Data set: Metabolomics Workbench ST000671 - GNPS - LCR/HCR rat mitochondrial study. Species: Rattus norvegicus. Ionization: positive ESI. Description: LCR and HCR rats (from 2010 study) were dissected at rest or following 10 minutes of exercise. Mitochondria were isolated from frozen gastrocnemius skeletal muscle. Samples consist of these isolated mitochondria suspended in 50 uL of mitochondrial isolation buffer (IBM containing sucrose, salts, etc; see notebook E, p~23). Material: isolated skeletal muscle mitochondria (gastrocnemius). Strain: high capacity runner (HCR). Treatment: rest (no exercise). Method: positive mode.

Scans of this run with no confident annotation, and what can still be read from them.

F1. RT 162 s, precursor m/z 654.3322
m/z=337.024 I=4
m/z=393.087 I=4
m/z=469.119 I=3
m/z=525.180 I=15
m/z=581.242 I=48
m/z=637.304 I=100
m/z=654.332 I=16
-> Ion formula probably C33H54NO8P2+. Confidence 0.65.
Fragment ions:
393.087 C15H23O8P2+
525.180 C25H35O8P2+ (C8H19N lost)
581.242 C29H43O8P2+ (C4H11N lost)
637.304 C33H51O8P2+ (NH3 lost)
654.332 C33H54NO8P2+ precursor
Chance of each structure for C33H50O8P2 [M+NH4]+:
CC(C)(C)c1ccc(OP2(=O)OCC3(CO2)COP(=O)(Oc2ccc(C(C)(C)C)cc2C(C)(C)C)OC3)c(C(C)(C)C)c1 43%
not listed 57%

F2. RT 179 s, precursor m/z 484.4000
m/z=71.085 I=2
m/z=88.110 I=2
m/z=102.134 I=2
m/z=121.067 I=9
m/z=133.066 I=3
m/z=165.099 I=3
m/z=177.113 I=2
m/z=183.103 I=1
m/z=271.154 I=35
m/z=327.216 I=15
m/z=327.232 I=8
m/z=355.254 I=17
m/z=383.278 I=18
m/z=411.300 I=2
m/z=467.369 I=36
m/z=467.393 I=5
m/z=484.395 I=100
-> Ion formula C28H54NO5+; adduct and structure open. This scan alone may not settle the call. Confidence 0.90.
Fragment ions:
71.085 C5H11+
133.066 C9H9O+
271.154 C14H23O5+
327.216 C18H31O5+ (C10H23N lost)
383.278 C22H39O5+ (C6H15N lost)
467.369 C28H51O5+ (NH3 lost)
484.395 C28H54NO5+ precursor

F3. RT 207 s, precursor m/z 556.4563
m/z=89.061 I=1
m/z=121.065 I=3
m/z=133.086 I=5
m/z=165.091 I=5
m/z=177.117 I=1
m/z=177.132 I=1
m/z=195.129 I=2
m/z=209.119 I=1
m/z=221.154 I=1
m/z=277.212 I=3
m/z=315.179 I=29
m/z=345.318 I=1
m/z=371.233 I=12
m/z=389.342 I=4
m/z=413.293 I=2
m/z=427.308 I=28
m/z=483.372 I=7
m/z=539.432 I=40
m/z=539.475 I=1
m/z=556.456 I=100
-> C32H62NO6+; most likely C32H58O6 as [M+NH4]+. No structure assigned. Likely class: Benzene and substituted derivatives. This scan alone may not settle the call. Confidence 0.92.
Fragment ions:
121.065 C8H9O+
165.091 C10H13O2+
315.179 C16H27O6+
427.308 C24H43O6+ (C8H19N lost)
539.432 C32H59O6+ (NH3 lost)
556.456 C32H62NO6+ precursor
Chance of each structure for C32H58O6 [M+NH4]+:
CCCCCCCCOCCOCCOCCOCCOCCOc1ccc(C(C)(C)CC(C)(C)C)cc1 (in silico) 12%
CCCCC(CC)COCCOCCOCCOCCOCCOc1ccc(C(C)(C)CC(C)(C)C)cc1 (in silico) 6%
not listed 82%

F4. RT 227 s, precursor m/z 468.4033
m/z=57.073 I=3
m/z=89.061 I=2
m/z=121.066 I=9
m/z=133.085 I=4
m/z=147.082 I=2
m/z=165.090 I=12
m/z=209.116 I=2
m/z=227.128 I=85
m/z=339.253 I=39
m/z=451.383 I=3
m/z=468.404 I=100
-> Ion formula probably C28H54NO4+. Likely class: Benzene and substituted derivatives. Confidence 0.81.
Fragment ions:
121.066 C8H9O+
165.090 C10H13O2+
227.128 C12H19O4+
339.253 C20H35O4+ (C8H19N lost)
468.404 C28H54NO4+ precursor

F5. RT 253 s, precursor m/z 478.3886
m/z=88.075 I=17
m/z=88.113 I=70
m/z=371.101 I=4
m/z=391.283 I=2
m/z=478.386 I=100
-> Ion formula probably C29H52NO4+. Likely class: Steroids and steroid derivatives. Confidence 0.73.
Fragment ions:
88.075 C4H10NO+
88.113 C5H14N+
478.386 C29H52NO4+ precursor

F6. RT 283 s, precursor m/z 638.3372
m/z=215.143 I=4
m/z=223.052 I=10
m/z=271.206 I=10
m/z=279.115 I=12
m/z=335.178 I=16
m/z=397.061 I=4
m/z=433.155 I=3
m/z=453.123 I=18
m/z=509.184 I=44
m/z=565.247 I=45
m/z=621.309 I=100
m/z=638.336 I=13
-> Ion formula probably C33H54NO7P2+. Confidence 0.59.
Fragment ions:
215.143 C15H19O+
223.052 C11H12O3P+
271.206 C19H27O+
397.061 C17H19O7P2+
453.123 C21H27O7P2+ (C12H27N lost)
509.184 C25H35O7P2+ (C8H19N lost)
565.247 C29H43O7P2+ (C4H11N lost)
621.309 C33H51O7P2+ (NH3 lost)
638.336 C33H54NO7P2+ precursor
Chance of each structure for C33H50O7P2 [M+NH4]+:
CC(C)(C)c1ccc(OP2OCC3(CO2)COP(=O)(Oc2ccc(C(C)(C)C)cc2C(C)(C)C)OC3)c(C(C)(C)C)c1 39%
not listed 61%

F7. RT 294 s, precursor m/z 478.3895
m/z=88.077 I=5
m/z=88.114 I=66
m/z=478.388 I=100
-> Ion formula probably C29H52NO4+. This scan alone may not settle the call.

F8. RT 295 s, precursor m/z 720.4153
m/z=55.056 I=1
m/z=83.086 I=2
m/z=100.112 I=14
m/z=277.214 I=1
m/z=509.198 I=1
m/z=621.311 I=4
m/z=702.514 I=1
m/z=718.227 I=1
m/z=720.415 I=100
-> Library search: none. Tentative formulas, best first: C35H62NO14+ (score 0.33, explains 72%). Fragments with one fitting formula: 100.112 C6H14N+, 83.086 C6H11+.

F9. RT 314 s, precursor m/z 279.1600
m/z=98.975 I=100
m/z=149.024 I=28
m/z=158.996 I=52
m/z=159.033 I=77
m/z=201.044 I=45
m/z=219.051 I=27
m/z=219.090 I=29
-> Probably not a sample metabolite as such: calcium adduct ion, CaC10H27N2O4+. Confidence 0.73.

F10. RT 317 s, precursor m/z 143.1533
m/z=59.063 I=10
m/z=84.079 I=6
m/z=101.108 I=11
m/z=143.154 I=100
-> C8H19N2+; most likely C8H18N2 as [M+H]+. No structure assigned.

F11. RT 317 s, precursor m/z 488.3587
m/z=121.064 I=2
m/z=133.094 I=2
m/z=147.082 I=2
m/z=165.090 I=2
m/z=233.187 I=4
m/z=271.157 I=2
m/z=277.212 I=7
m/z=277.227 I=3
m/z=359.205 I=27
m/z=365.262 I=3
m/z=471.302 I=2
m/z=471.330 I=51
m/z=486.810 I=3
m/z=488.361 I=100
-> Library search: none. No formula scored well. Precursor loses NH3 to 471.330.

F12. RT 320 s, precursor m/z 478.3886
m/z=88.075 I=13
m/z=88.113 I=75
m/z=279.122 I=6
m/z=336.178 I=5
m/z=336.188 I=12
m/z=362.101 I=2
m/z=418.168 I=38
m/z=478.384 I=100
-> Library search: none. No formula scored well. Fragments with one fitting formula: 88.113 C5H14N+, 88.075 C4H10NO+.

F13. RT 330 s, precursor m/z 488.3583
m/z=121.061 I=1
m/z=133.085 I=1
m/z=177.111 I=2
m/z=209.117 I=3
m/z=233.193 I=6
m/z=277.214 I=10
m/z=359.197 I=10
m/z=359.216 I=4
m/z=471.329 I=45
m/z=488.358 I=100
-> Ion formula probably C26H50NO7+. Confidence 0.58.
Fragment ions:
209.117 C12H17O3+
471.329 C26H47O7+ (NH3 lost)
488.358 C26H50NO7+ precursor
Chance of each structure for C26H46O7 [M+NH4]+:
CC(C)(C)CC(C)(C)c1ccc(OCCOCCOCCOCCOCCOCCO)cc1 37%
not listed 63%

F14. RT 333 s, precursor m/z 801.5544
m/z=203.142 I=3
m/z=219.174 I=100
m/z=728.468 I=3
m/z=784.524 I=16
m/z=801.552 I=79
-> Tentatively Irganox 3114, CC(C)(C)c1cc(Cn2c(=O)n(Cc3cc(C(C)(C)C)c(O)c(C(C)(C)C)c3)c(=O)n(Cc3cc(C(C)(C)C)c(O)c(C(C)(C)C)c3)c2=O)cc(C(C)(C)C)c1O (C48H69N3O6, [M+NH4]+). Likely class: Benzene and substituted derivatives. Confidence 0.65.
Fragment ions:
219.174 C15H23O+
784.524 C48H70N3O6+ (NH3 lost)
801.552 C48H73N4O6+ precursor
Chance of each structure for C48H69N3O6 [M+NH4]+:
Irganox 3114, CC(C)(C)c1cc(Cn2c(=O)n(Cc3cc(C(C)(C)C)c(O)c(C(C)(C)C)c3)c(=O)n(Cc3cc(C(C)(C)C)c(O)c(C(C)(C)C)c3)c2=O)cc(C(C)(C)C)c1O 65%
not listed 35%

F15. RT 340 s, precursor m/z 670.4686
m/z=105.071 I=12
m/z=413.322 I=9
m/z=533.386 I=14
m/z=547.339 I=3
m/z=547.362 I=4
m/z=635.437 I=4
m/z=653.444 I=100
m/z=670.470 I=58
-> [M+NH4]+ of C40H60O7; a weak lead is CCCCCCCCCCCCCCCCCC(=O)OCC(O)C1OC(c2ccc(C)cc2)OC2COC(c3ccc(C)cc3)OC21 or something close to it. Confidence 0.59.
Fragment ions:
105.071 C8H9+
653.444 C40H61O7+ (NH3 lost)
670.470 C40H64NO7+ precursor
Chance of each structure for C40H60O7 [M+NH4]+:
CCCCCCCCCCCCCCCCCC(=O)OCC(O)C1OC(c2ccc(C)cc2)OC2COC(c3ccc(C)cc3)OC21 59%
not listed 41%
